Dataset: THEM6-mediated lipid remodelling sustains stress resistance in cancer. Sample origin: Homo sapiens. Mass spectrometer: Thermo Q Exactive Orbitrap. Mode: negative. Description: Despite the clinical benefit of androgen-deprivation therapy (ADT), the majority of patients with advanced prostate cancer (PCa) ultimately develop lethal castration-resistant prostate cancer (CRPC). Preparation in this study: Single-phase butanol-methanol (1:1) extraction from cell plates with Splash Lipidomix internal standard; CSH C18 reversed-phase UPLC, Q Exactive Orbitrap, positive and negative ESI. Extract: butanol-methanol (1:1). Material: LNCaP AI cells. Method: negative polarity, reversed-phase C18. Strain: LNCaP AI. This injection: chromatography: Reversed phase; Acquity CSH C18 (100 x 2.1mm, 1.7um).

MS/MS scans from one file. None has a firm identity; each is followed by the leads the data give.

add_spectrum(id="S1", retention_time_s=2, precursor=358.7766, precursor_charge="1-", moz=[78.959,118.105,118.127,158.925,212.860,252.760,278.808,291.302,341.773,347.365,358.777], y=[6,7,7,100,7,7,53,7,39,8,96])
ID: Likely inorganic or metal-containing ion. Estimated probability 0.65.

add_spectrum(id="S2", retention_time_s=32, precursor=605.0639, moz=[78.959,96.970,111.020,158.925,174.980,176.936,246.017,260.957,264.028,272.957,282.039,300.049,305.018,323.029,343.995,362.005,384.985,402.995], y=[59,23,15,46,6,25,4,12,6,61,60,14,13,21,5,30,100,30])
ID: Ion C17H24N3O17P2-, likely [M-H]- of C17H25N3O17P2; structure open. Class: Pyrimidine nucleotides. The selected precursor is its M+1 isotope peak. Estimated probability 0.85.

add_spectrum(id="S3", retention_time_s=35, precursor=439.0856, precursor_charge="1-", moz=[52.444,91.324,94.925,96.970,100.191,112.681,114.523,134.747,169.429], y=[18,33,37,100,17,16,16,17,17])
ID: Likely inorganic or metal-containing ion. Estimated probability 0.80.

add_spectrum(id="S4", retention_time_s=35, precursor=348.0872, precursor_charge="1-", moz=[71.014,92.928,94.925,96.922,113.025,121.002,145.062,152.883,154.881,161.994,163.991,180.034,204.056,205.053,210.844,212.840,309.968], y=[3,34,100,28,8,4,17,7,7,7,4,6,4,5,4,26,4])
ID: Not annotated.

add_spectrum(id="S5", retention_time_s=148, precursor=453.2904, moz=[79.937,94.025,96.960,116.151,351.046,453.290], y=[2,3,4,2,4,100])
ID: Ion formula probably C22H45O7S-.

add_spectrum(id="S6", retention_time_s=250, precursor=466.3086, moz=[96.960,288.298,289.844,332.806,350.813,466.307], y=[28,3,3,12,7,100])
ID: Ion C27H45O4S-, likely [M-H]- of C27H46O4S; structure open. Class: Steroids and steroid derivatives. The selected precursor is its M+1 isotope peak. Estimated probability 0.85.

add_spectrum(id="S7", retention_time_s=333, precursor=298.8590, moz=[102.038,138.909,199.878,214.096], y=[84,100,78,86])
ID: Ion formula probably C6HCl2N2O2S3-.

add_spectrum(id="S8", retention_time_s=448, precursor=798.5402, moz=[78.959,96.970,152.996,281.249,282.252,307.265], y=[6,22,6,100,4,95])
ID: Ion formula probably C44H78O10P-.

add_spectrum(id="S9", retention_time_s=477, precursor=852.5812, precursor_charge="1-", moz=[76.922,154.171,177.972,255.234,279.232,281.249,303.233,305.251,307.265,308.209,308.268,329.249,333.279,334.284,369.712,400.810,405.113,519.880,792.561,852.587], y=[5,4,5,8,7,63,100,8,58,5,40,10,46,31,4,6,5,6,26,24], ion=["","","","C16H31O2-","C18H31O2-","C18H33O2-","C20H31O2-","","C20H35O2-","C14H30NO6-","","C22H33O2-","C22H37O2-","","","","","","","C47H83NO10P- precursor"])
ID: Ion C47H83NO10P-, likely [M+HCOO]- of C46H82NO8P; structure open. Class: Glycerophospholipids. Estimated probability 0.80.

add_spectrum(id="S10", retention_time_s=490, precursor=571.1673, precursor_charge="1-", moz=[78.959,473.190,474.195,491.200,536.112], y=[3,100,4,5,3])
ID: Losses from the precursor: H3PO4 to 473.190. Candidate ion formulas, none certain: C29H33O8P2- 0.29.

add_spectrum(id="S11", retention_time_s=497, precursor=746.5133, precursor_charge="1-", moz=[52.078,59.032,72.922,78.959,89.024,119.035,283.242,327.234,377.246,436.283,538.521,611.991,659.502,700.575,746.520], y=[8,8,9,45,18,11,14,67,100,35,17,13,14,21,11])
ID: Candidate ion formulas, none certain: C36H78NO10P2- 0.55; C43H73NO7P- 0.37. If C36H78NO10P2-: fragments: 538.521 C34H68NO3-, 436.283 C21H43NO6P-, 377.246 C19H38O5P-, 327.234 C22H31O2-, 283.242 C21H31-, 119.035 C4H7O4-, 89.024 C3H5O3-, 78.959 O3P-. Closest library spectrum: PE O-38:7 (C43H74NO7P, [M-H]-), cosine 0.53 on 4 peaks; too weak to name it.

add_spectrum(id="S12", retention_time_s=582, precursor=714.5465, precursor_charge="1-", moz=[100.061,109.059,269.890,281.249,281.277,450.301,714.548], y=[3,3,4,100,4,5,6], ion=["","","","C18H33O2-","","","C40H77NO7P- precursor"])
ID: Ion formula probably C40H77NO7P-.

add_spectrum(id="S13", retention_time_s=585, precursor=718.5425, precursor_charge="1-", moz=[72.018,188.854,255.233,283.265,441.009,463.774,564.393,718.544], y=[4,4,100,44,4,5,5,8], ion=["","","C16H31O2-","C18H35O2-","","","","C39H77NO8P- precursor"])
ID: Ion C39H77NO8P-, likely [M-H]- of C39H78NO8P; structure open. Class: Glycerophospholipids. Estimated probability 0.85.

add_spectrum(id="S14", retention_time_s=629, precursor=822.6060, precursor_charge="1-", moz=[89.862,305.249,306.250,337.312,348.743,656.907,754.563], y=[4,100,6,32,4,5,5], ion=["","C20H33O2-","","C22H41O2-","","",""])
ID: Probably PE 42:4, C47H86NO8P, as [M-H]-. Estimated probability 0.81.

add_spectrum(id="S15", retention_time_s=822, precursor=1480.0297, precursor_charge="1-", moz=[119.966,121.889,152.996,162.155,281.249,282.254,542.857,586.710,807.281], y=[11,11,52,12,100,15,14,13,16], ion=["","","C3H6O5P-","","C18H33O2-","","","",""])
ID: Ion formula probably C83H149O17P2-. Estimated probability 0.70.
